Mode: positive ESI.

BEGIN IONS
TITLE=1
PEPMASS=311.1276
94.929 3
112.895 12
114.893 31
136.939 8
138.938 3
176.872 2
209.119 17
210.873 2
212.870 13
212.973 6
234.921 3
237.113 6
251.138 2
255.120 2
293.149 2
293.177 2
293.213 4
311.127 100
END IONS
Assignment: Best ion formula, uncertain: C19H19O4+. The call may need more than this one scan. Retention time: 0.5 min.

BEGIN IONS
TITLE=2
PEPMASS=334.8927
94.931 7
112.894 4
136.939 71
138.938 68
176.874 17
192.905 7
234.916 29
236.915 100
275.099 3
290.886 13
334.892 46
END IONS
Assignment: Reads as inorganic or metal-containing ion. Estimated probability 0.80. Retention time: 0.5 min.

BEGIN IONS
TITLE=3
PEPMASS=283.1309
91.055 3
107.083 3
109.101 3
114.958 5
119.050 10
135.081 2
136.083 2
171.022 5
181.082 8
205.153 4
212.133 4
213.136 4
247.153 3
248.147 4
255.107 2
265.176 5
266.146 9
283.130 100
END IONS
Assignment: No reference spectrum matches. No confident formula. Mass differences fit HCl to 247.153. Fragments with one fitting formula: 135.081 C9H11O+, 109.101 C8H13+, 91.055 C7H7+. Retention time: 0.5 min.

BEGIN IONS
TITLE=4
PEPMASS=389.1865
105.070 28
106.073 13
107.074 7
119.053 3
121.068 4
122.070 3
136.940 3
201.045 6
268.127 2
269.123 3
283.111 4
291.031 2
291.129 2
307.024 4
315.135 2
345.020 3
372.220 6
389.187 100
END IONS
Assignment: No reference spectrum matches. No confident formula. Fragments with one fitting formula: 105.070 C8H9+. Retention time: 0.5 min.

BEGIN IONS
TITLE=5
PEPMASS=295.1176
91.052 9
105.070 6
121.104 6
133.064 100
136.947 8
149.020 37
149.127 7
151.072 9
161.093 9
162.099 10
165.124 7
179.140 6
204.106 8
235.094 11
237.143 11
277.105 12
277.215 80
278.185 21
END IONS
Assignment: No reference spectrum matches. No confident formula. Mass differences fit H2O to 277.105, C2H4O2 to 235.094, C6H10O5 to 133.064. Fragments with one fitting formula: 105.070 C8H9+. Retention time: 0.6 min.

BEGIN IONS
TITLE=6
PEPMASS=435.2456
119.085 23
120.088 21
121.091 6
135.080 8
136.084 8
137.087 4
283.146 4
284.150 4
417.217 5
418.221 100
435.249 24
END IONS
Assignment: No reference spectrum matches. Formula candidates: C18H35N4O8+ (59% of fragment height). Fragments with one fitting formula: 119.085 C9H11+. Retention time: 0.6 min.

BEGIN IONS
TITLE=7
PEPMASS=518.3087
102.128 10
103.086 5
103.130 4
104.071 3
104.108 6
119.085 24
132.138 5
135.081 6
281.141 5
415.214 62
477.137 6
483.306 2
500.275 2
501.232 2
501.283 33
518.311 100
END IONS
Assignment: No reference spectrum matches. Formula candidates: C27H45NNaO7+ (73% of fragment height). Fragments with one fitting formula: 135.081 C9H11O+, 132.138 C7H18NO+, 119.085 C9H11+, 104.108 C5H14NO+, 103.086 C4H11N2O+, 102.128 C6H16N+. Retention time: 0.7 min.

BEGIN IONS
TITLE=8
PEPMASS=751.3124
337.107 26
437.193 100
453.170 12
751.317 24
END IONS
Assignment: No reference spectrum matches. Formula candidates: C40H51N2O8S2+ (100% of fragment height). Retention time: 0.7 min.

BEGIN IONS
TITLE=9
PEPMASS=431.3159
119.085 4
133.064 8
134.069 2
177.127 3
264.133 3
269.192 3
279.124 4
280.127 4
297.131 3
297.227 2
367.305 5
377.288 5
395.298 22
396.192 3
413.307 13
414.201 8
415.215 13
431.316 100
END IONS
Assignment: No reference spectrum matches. No confident formula. Fragments with one fitting formula: 119.085 C9H11+. Retention time: 0.8 min.

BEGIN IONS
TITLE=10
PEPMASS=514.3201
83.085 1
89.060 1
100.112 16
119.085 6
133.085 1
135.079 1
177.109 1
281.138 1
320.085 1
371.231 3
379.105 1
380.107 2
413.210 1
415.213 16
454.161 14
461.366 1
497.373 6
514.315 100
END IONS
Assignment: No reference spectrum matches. No confident formula. Fragments with one fitting formula: 119.085 C9H11+, 100.112 C6H14N+, 83.085 C6H11+. Retention time: 0.8 min.

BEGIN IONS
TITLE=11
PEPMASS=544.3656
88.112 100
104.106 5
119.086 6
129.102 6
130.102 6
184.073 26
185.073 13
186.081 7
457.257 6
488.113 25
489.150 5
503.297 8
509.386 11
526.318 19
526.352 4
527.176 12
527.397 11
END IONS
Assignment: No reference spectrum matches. No confident formula. Fragments with one fitting formula: 119.086 C9H11+, 88.112 C5H14N+. Retention time: 0.9 min.

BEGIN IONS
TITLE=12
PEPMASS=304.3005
58.067 2
91.055 11
212.238 19 C14H30N+ (loss of C7H8)
219.174 1
304.302 100 precursor
END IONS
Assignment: The ion is C21H38N+. Likely class: Benzene and substituted derivatives. This scan alone may not settle the call. Estimated probability 0.98. Retention time: 0.9 min.

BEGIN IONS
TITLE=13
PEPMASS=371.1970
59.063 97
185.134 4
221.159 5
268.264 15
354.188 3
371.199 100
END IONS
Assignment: Best ion formula, uncertain: C21H27N2O4+. Another ion of the same compound would help confirm this. Some main peaks are unassigned, so the spectrum may be mixed. Retention time: 1.1 min.

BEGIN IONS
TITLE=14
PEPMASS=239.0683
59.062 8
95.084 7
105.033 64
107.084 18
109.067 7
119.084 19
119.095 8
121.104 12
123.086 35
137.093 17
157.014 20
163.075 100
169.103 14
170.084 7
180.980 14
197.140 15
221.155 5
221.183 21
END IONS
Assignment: Tentatively 2-(naphthalen-2-yloxy)propanoic acid, CC(Oc1ccc2ccccc2c1)C(=O)O or a related isomer (C13H12O3, [M+Na]+). Retention time: 1.1 min.

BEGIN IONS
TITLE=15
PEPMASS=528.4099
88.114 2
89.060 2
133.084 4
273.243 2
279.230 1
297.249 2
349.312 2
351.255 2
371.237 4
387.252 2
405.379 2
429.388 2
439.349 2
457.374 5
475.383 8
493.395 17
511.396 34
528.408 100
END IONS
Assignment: Best ion formula, uncertain: C26H58NO9+. Retention time: 1.1 min.

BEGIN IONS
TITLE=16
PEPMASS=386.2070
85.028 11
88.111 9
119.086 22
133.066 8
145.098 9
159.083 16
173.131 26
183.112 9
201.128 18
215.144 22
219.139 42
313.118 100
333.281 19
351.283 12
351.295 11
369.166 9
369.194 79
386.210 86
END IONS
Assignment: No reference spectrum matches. No confident formula. Fragments with one fitting formula: 119.086 C9H11+, 88.111 C5H14N+, 85.028 C4H5O2+. Retention time: 1.1 min.

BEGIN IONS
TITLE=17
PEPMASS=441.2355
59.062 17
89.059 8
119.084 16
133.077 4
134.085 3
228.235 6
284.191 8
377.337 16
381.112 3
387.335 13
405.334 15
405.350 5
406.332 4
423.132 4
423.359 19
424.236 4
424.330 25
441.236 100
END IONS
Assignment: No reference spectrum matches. No confident formula. Fragments with one fitting formula: 89.059 C4H9O2+. Retention time: 1.1 min.

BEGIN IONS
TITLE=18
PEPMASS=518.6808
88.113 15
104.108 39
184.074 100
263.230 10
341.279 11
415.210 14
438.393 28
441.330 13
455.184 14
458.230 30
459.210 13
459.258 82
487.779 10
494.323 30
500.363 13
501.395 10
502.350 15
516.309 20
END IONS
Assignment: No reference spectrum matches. No confident formula. Fragments with one fitting formula: 104.108 C5H14NO+. Retention time: 1.3 min.

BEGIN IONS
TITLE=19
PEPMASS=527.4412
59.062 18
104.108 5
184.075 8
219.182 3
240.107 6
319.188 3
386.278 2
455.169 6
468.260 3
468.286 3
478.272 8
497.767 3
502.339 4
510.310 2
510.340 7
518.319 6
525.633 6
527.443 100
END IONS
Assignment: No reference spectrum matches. No confident formula. Fragments with one fitting formula: 104.108 C5H14NO+. Retention time: 1.5 min.

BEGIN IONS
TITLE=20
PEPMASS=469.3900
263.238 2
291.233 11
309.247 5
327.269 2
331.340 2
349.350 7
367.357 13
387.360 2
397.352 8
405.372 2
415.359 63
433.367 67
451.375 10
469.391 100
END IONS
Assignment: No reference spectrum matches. No confident formula. Mass differences fit H2O to 451.375, 2 H2O to 433.367. Retention time: 1.5 min.

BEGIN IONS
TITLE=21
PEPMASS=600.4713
89.060 3 C4H9O2+
104.106 1
133.085 7
177.110 5
221.136 2
327.204 1
371.229 1 C16H35O9+
415.254 30 C18H39O10+ (loss of C12H27N)
437.202 2
459.249 3
518.324 11
540.302 1
583.440 6 C30H63O10+ (loss of NH3)
600.469 100 precursor
END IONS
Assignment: Tentatively Polidocanol, CCCCCCCCCCCCOCCOCCOCCOCCOCCOCCOCCOCCOCCO or a related isomer (C30H62O10, [M+NH4]+). Likely class: Organooxygen compounds. Estimated probability 0.66. Retention time: 1.5 min.
Structure candidates for C30H62O10 [M+NH4]+, most likely first: 0.66 Polidocanol, CCCCCCCCCCCCOCCOCCOCCOCCOCCOCCOCCOCCOCCO; 0.03 CCCCCCCCCCC(C)OCCOCCOCCOCCOCCOCCOCCOCCOCCO (in silico); 0.31 none of these

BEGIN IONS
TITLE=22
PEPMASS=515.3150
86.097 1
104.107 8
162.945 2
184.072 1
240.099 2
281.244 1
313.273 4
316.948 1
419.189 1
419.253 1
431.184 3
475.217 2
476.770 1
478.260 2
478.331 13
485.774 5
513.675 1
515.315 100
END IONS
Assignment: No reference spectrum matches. No confident formula. Fragments with one fitting formula: 104.107 C5H14NO+, 86.097 C5H12N+. Retention time: 1.6 min.

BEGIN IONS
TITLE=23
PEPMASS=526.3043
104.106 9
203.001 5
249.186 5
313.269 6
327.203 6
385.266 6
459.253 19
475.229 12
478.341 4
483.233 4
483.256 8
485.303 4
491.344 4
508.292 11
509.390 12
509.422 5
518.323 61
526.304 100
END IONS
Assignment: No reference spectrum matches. No confident formula. Mass differences fit H2O to 508.292. Fragments with one fitting formula: 104.106 C5H14NO+. Retention time: 1.6 min.

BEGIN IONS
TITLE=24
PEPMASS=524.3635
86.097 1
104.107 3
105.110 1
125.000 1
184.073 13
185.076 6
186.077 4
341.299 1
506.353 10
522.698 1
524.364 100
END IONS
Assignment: The ion is C26H53NO7P+. What was isolated is the M+2 isotope of that ion. Retention time: 1.7 min.

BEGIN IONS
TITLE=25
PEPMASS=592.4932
243.203 5
261.219 4
277.216 16 C18H29O2+
279.231 38 C18H31O2+
445.351 4
461.369 10
463.359 5
473.272 13
521.441 10 C32H59NO4+•
532.334 29
532.358 19
533.279 9
534.299 5
534.350 6
539.449 10
557.458 100 C36H61O4+ (loss of H2O + NH3)
574.470 14
575.474 29
END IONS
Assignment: Best ion formula, uncertain: C36H66NO5+. This scan alone may not settle the call. Estimated probability 0.65. Retention time: 1.9 min.

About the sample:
Run type: pooled QC
Method: reversed-phase LC-MS positive mode QTOF
Dataset: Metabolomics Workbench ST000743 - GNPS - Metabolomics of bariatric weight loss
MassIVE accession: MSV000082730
